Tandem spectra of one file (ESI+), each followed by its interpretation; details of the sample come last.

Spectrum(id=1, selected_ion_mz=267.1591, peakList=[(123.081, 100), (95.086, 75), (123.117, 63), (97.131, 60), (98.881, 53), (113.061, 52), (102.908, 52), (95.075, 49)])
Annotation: Ion formula probably C15H23O4+. The spectrum may be mixed. Retention time: 2.4 min. Energy setting: 30.

Spectrum(id=2, selected_ion_mz=372.3472, peakList=[(88.112, 100, "C5H14N+"), (97.101, 77, "C7H13+"), (83.085, 72, "C6H11+"), (109.101, 66, "C8H13+"), (59.060, 64), (363.417, 58), (95.086, 56, "C7H11+"), (249.145, 53), (168.063, 53)])
Annotation: Ion formula probably C22H46NO3+. The spectrum may be mixed. Retention time: 2.4 min. Energy setting: 30.
Candidates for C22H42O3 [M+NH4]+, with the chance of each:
  3-hexyl-4-hydroxy-6-undecyloxan-2-one, CCCCCCCCCCCC1CC(O)C(CCCCCC)C(=O)O1, p=0.11
  18-[(2R,3S)-3-ethyloxiran-2-yl]octadecanoic acid, CCC1OC1CCCCCCCCCCCCCCCCCC(=O)O, p=0.05
  4-hydroxybutyl (Z)-octadec-9-enoate, CCCCCCCCC=CCCCCCCCC(=O)OCCCCO, p=0.04
  other, p=0.80

Spectrum(id=3, selected_ion_mz=418.2798, peakList=[(88.112, 100, "C5H14N+"), (59.060, 75), (97.065, 63, "C6H9O+"), (127.993, 57)])
Annotation: Ion formula probably C21H40NO7+. The spectrum may be mixed. Retention time: 2.4 min. Energy setting: 30.

Spectrum(id=4, selected_ion_mz=586.4524, charge="1+", peakList=[(89.060, 100, "C4H9O2+"), (133.086, 50, "C6H13O3+"), (85.101, 48, "C6H13+"), (445.234, 29), (71.085, 26, "C5H11+")])
Annotation: [M+NH4]+ of C29H60O10; a weak lead is CCCCCCCCCCCOCCOCCOCCOCCOCCOCCOCCOCCOCCO or something close to it. Retention time: 2.4 min. Energy setting: 30.
Candidates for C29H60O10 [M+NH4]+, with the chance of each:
  CCCCCCCCCCCOCCOCCOCCOCCOCCOCCOCCOCCOCCO, p=0.10
  other, p=0.90

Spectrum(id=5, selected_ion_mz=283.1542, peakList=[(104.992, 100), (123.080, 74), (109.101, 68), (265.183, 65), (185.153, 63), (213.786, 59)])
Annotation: The ion is C15H23O5+. A better scan would help confirm this. The spectrum may be mixed. Retention time: 2.4 min. Energy setting: 30.

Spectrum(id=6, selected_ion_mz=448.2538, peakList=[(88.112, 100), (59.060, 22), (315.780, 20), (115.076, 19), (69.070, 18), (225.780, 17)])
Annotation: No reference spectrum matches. No formula scored well. Low-mass fragments fit 88.112 C5H14N+, 69.070 C5H9+, 59.060 C2H7N2+. The spectrum may be mixed. Retention time: 2.4 min. Energy setting: 30.

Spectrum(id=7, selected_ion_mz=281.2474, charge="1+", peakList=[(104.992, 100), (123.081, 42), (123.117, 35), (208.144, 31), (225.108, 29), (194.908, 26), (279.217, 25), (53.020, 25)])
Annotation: Ion formula probably C18H33O2+. A better scan would help confirm this. Some main peaks are unassigned, so the spectrum may be mixed. The spectrum may be mixed. Retention time: 2.4 min. Energy setting: 30.

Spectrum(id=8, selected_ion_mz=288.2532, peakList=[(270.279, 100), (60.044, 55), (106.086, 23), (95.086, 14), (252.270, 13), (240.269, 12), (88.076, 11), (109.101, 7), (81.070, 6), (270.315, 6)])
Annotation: The ion is C16H34NO3+. The spectrum may be mixed. Retention time: 2.4 min. Energy setting: 30.

Spectrum(id=9, selected_ion_mz=392.2279, charge="1+", peakList=[(88.112, 100), (97.065, 64, "C6H9O+"), (149.023, 48, "C8H5O3+"), (113.059, 45, "C6H9O2+"), (95.085, 45, "C7H11+"), (115.075, 41, "C6H11O2+"), (123.081, 40, "C8H11O+"), (305.920, 38), (148.943, 37), (150.027, 34)])
Annotation: Ion formula probably C18H34NO8+. Retention time: 2.4 min. Energy setting: 30.

Spectrum(id=10, selected_ion_mz=498.4001, charge="1+", peakList=[(89.060, 100, "C4H9O2+"), (133.086, 90, "C6H13O3+"), (85.101, 83, "C6H13+"), (71.086, 78, "C5H11+"), (57.070, 56, "C4H9+"), (88.111, 30), (283.175, 28, "C12H27O7+"), (241.038, 26), (216.124, 25), (134.146, 25)])
Annotation: Ion formula probably C25H56NO8+. Class: Organooxygen compounds. Retention time: 2.4 min. Energy setting: 30.

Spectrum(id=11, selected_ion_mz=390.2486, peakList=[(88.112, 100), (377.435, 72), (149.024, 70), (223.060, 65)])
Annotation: Ion formula probably C19H36NO7+. A better scan would help confirm this. Retention time: 2.4 min. Energy setting: 30.

Spectrum(id=12, selected_ion_mz=334.2224, peakList=[(97.065, 100, "C6H9O+"), (101.060, 62, "C5H9O2+"), (113.060, 54, "C6H9O2+"), (115.075, 46, "C6H11O2+"), (109.065, 35, "C7H9O+"), (55.054, 32, "C4H7+"), (131.070, 31, "C6H11O3+"), (95.086, 30, "C7H11+"), (91.976, 28), (240.177, 26)])
Annotation: C16H32NO6+; most likely C16H28O6 as [M+NH4]+. No structure assigned. The spectrum may be mixed. Retention time: 2.4 min. Energy setting: 30.

Spectrum(id=13, selected_ion_mz=415.2114, charge="1+", peakList=[(119.085, 100, "C9H11+"), (99.073, 6), (311.069, 6), (223.093, 6)])
Annotation: The ion is C24H31O6+. The spectrum may be mixed. Retention time: 2.4 min. Energy setting: 30.
Candidates, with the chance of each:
  Schizandrin, COc1cc2c(c(OC)c1OC)-c1c(cc(OC)c(OC)c1OC)CC(C)(O)C(C)C2 as [M+H-H2O]+, p=0.30
  Dimethyldibenzylidene sorbitol, Cc1ccc(C2OC3COC(c4ccc(C)c(C)c4)OC3C(C(O)CO)O2)cc1C as [M+H]+, p=0.05
  CCc1ccc(C2OC3COC(c4ccc(CC)cc4)OC3C(C(O)CO)O2)cc1 as [M+H]+, p=0.04
  other, p=0.61

Spectrum(id=14, selected_ion_mz=316.2118, peakList=[(316.213, 100, "C16H30NO5+ precursor"), (216.123, 57, "C10H18NO4+"), (111.044, 54, "C6H7O2+"), (102.091, 50, "C5H12NO+"), (113.059, 35, "C6H9O2+"), (176.093, 34), (155.070, 32, "C8H11O3+"), (263.133, 31), (62.050, 29), (228.854, 29)])
Annotation: Ion formula probably C16H30NO5+. The spectrum may be mixed. Retention time: 2.4 min. Energy setting: 30.
Candidates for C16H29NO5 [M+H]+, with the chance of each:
  COC(=O)CCC(=O)OCCN1C(C)(C)CC(O)CC1(C)C, p=0.46
  other, p=0.54

Spectrum(id=15, selected_ion_mz=295.2631, peakList=[(62.060, 100), (123.117, 40, "C9H15+"), (95.086, 33, "C7H11+"), (109.101, 32, "C8H13+"), (97.065, 25, "C6H9O+"), (123.080, 25, "C8H11O+"), (149.132, 24, "C11H17+"), (127.112, 22, "C8H15O+"), (201.011, 20), (137.097, 19)])
Annotation: The ion is C19H35O2+. The spectrum may be mixed. Retention time: 2.4 min. Energy setting: 30.

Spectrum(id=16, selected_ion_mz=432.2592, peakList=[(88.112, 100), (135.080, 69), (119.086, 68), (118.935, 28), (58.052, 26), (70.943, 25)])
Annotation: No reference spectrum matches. No formula scored well. Low-mass fragments fit 135.080 C9H11O+, 119.086 C9H11+, 88.112 C5H14N+. The spectrum may be mixed. Retention time: 2.4 min. Energy setting: 30.

Spectrum(id=17, selected_ion_mz=322.1861, charge="1+", peakList=[(85.101, 100, "C6H13+"), (71.085, 55, "C5H11+"), (57.070, 47, "C4H9+"), (89.060, 43, "C4H9O2+"), (83.086, 39, "C6H11+"), (168.900, 36), (143.916, 34), (63.906, 33), (154.824, 29)])
Annotation: Ion formula probably C14H28NO7+. This ion alone may not settle the call. The spectrum may be mixed. Retention time: 2.4 min. Energy setting: 30.

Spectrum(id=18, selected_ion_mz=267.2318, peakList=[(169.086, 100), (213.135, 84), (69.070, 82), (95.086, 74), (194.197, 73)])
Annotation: Ion formula probably C17H31O2+. The spectrum may be mixed. Retention time: 2.4 min. Energy setting: 30.

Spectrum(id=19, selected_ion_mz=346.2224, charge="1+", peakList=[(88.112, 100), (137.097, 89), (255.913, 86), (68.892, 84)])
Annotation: Ion formula probably C17H32NO6+. A better scan would help confirm this. Retention time: 2.4 min. Energy setting: 30.

Spectrum(id=20, selected_ion_mz=508.3397, charge="1+", peakList=[(184.073, 100, "C5H15NO4P+"), (184.052, 4), (86.097, 2), (88.112, 2), (127.065, 2), (297.205, 2), (139.837, 2)])
Annotation: Likely the lipid LPC 17:1 (C25H50NO7P, [M+H]+). Retention time: 2.4 min. Energy setting: 30.

Spectrum(id=21, selected_ion_mz=290.1598, peakList=[(169.085, 100, "C9H13O3+"), (101.060, 45, "C5H9O2+"), (227.128, 32, "C12H19O4+ (CH5NO2 lost)"), (127.076, 30), (185.116, 25, "C10H17O3+"), (276.254, 22), (102.026, 22)])
Annotation: C13H24NO6+; most likely C13H20O6 as [M+NH4]+. No structure assigned. Retention time: 2.4 min. Energy setting: 30.

Spectrum(id=22, selected_ion_mz=351.2893, charge="1+", peakList=[(137.132, 100, "C10H17+"), (334.312, 65), (123.080, 64, "C8H11O+"), (183.137, 59, "C11H19O2+"), (111.080, 55, "C7H11O+"), (139.111, 53, "C9H15O+")])
Annotation: Ion formula probably C22H39O3+. Retention time: 2.4 min. Energy setting: 30.
Candidates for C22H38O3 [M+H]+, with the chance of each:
  3,4-Dimethyl-5-pentyl-2-furanundecanoic acid, CCCCCc1oc(CCCCCCCCCCC(=O)O)c(C)c1C, p=0.46
  4-hydroxy-6-heptadecylpyran-2-one, CCCCCCCCCCCCCCCCCc1cc(O)cc(=O)o1, p=0.06
  other, p=0.48

Spectrum(id=23, selected_ion_mz=295.2268, peakList=[(123.117, 100, "C9H15+"), (62.060, 86), (95.086, 56, "C7H11+"), (123.080, 54, "C8H11O+"), (109.101, 47, "C8H13+"), (97.101, 39, "C7H13+"), (119.084, 36, "C9H11+"), (177.825, 33), (137.058, 33), (218.256, 32)])
Annotation: The ion is C18H31O3+. A better scan would help confirm this. The spectrum may be mixed. Retention time: 2.4 min. Energy setting: 30.

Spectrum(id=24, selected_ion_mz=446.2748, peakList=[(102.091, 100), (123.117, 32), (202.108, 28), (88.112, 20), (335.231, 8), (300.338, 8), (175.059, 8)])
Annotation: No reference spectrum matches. No formula scored well. Low-mass fragments fit 123.117 C9H15+, 102.091 C5H12NO+, 88.112 C5H14N+. The spectrum may be mixed. Retention time: 2.4 min. Energy setting: 30.

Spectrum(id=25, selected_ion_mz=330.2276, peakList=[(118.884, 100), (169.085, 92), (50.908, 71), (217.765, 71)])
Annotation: Ion formula probably C17H32NO5+. Some main peaks are unassigned, so the spectrum may be mixed. The spectrum may be mixed. Retention time: 2.4 min. Energy setting: 30.

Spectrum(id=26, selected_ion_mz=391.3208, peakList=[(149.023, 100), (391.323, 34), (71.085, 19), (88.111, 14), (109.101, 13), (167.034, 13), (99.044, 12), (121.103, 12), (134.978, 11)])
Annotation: The ion is C25H43O3+. A better scan would help confirm this. The spectrum may be mixed. Retention time: 2.4 min. Energy setting: 30.

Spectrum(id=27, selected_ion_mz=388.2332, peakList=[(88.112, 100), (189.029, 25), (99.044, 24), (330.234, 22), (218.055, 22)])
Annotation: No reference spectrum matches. No formula scored well. Low-mass fragments fit 99.044 C5H7O2+, 88.112 C5H14N+. The spectrum may be mixed. Retention time: 2.4 min. Energy setting: 30.

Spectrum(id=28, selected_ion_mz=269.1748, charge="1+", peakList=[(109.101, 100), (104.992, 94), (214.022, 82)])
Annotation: Ion formula probably C15H25O4+. A better scan would help confirm this. The spectrum may be mixed. Retention time: 2.4 min. Energy setting: 30.

Spectrum(id=29, selected_ion_mz=334.1860, charge="1+", peakList=[(97.065, 100, "C6H9O+"), (113.060, 81, "C6H9O2+"), (101.060, 63, "C5H9O2+"), (111.080, 37, "C7H11O+"), (99.044, 36, "C5H7O2+"), (115.076, 33, "C6H11O2+"), (131.070, 29, "C6H11O3+"), (69.070, 24, "C5H9+"), (79.886, 22), (131.909, 18)])
Annotation: C15H28NO7+; most likely C15H24O7 as [M+NH4]+. No structure assigned. Retention time: 2.5 min. Energy setting: 30.

Spectrum(id=30, selected_ion_mz=642.3766, charge="1+", peakList=[(184.073, 100, "C5H15NO4P+"), (86.096, 3), (642.379, 3, "C33H57NO9P+ precursor"), (185.077, 2), (104.107, 2), (580.059, 1), (102.127, 1), (269.004, 1)])
Annotation: Ion formula probably C33H57NO9P+. Retention time: 2.5 min. Energy setting: 30.

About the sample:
Organism or sample type: Caenorhabditis elegans
MS platform: Thermo Orbitrap ID-X Tribrid
Study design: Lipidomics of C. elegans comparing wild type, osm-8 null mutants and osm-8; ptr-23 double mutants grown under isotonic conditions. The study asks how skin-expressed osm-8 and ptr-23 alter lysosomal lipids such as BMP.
Run details: material: whole worms (day 1 adults); medium: NGM plates with OP50, 51 mM NaCl; method: positive mode lipidomics, C18; genotype: wild type; time: day 1 adult
Study: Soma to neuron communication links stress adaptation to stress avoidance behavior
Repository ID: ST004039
